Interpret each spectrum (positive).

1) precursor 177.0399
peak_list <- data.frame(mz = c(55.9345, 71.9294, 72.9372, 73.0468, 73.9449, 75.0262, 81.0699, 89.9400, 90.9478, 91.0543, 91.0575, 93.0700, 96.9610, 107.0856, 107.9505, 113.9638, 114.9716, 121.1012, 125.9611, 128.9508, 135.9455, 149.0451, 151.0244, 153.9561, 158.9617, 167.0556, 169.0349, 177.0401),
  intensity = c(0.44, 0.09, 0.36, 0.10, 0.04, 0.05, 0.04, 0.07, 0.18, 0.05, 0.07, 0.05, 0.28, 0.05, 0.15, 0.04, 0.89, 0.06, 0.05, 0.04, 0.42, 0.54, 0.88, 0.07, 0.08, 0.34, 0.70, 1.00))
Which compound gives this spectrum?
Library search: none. Formula: undetermined. Mass differences fit CO to 149.0451. RT = 7 s CE 35.

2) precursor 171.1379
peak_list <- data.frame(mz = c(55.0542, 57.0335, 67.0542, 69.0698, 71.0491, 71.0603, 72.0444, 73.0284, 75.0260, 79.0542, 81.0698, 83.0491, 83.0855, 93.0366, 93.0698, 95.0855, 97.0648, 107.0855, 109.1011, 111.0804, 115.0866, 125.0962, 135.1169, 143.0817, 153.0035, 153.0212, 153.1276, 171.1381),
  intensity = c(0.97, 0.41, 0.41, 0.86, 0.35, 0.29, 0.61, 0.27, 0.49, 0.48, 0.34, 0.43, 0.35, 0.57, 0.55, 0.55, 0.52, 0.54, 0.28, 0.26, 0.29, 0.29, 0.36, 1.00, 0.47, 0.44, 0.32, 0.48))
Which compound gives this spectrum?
Composition C10H19O2+; not identified further. The spectrum may be mixed. RT = 14 s CE 35.

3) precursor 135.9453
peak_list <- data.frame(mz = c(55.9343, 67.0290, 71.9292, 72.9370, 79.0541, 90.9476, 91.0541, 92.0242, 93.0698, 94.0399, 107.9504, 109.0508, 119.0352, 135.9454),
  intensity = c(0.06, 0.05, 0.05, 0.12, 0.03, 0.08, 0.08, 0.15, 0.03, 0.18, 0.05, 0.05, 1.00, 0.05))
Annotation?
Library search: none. Formula: undetermined. The spectrum may be mixed. RT = 43 s CE 35.

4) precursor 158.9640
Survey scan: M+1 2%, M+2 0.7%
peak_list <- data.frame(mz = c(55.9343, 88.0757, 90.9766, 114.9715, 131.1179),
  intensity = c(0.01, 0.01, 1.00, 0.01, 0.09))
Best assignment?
Reads as inorganic or metal-containing ion. RT = 53 s CE 35.

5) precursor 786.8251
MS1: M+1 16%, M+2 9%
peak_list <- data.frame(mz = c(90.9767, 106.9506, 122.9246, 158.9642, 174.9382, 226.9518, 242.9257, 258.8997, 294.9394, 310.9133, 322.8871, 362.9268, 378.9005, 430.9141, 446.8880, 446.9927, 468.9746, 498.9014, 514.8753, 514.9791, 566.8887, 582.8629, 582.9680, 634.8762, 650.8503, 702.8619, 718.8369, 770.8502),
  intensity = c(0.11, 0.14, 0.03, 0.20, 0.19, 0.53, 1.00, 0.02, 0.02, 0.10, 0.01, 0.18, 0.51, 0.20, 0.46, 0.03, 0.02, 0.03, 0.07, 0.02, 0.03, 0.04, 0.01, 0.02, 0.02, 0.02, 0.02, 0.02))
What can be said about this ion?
Likely salt cluster ion: C11H7O18F6Na9K+. RT = 56 s CE 35.

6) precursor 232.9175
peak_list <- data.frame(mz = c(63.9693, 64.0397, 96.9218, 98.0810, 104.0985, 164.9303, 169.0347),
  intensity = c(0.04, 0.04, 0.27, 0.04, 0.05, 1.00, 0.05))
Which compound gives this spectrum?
Reads as inorganic or metal-containing ion. RT = 59 s CE 35.

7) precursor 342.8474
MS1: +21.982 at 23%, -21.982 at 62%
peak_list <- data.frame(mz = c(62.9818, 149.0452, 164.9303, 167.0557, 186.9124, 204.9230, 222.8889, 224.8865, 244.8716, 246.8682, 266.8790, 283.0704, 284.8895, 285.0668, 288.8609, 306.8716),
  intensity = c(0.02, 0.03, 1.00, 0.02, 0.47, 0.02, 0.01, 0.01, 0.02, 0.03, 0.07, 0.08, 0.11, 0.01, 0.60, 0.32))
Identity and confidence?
Reads as inorganic or metal-containing ion. RT = 59 s CE 35.

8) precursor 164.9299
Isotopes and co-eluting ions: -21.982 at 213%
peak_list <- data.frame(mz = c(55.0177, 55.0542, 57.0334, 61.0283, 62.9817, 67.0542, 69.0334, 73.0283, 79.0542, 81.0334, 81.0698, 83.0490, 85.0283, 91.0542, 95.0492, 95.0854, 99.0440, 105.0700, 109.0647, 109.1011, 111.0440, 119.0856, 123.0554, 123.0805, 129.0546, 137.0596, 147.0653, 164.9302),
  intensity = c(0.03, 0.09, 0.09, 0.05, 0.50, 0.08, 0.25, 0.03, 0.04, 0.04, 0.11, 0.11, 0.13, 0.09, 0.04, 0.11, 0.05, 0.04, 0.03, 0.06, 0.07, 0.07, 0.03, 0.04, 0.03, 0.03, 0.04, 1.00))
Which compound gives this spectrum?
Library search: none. Formula: undetermined. RT = 61 s CE 35.

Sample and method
Source: Homo sapiens
Instrument: Thermo Orbitrap Fusion Lumos Tribrid
Study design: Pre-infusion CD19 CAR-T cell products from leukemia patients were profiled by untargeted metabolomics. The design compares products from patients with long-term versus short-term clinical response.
Clinical group: leukemia
Method: reversed-phase positive mode
Material: pre-infusion CD19 CAR-T cells
Sample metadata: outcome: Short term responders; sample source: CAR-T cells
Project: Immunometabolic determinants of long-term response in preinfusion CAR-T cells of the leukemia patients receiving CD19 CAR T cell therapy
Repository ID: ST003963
